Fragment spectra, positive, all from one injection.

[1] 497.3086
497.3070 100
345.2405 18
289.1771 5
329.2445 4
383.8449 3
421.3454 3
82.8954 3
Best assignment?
Candidate ion formulas, none certain: C25H46NaO8+ (score 0.15, explains 62%). Elutes at 6.6 min.

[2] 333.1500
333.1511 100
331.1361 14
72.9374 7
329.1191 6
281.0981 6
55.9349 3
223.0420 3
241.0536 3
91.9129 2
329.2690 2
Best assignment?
Likely iron adduct ion: FeC18H29O2+. Confidence 0.58. Elutes at 7.5 min.

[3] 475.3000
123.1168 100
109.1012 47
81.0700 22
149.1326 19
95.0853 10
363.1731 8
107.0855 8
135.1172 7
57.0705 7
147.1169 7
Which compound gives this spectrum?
Candidate ion formulas, none certain: C35H39O+ (score 0.58, explains 85%). If C35H39O+: peaks explained: 363.1731 C27H23O+, 149.1326 C11H17+, 147.1169 C11H15+, 135.1172 C10H15+, 123.1168 C9H15+, 109.1012 C8H13+, 107.0855 C8H11+, 95.0853 C7H11+, 81.0700 C6H9+, 57.0705 C4H9+. Elutes at 7.9 min.

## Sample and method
Organism or sample type: Rattus norvegicus
MS platform: Q Exactive
Study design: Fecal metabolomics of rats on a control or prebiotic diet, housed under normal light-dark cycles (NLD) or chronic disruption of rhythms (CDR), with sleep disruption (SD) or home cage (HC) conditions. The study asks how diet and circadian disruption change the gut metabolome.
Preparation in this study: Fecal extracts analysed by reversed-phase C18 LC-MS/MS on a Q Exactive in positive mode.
Sample: material: feces; treatment: control diet; setting: normal light-dark cycle
Dataset: ONR Primary - Rat - fecal
MassIVE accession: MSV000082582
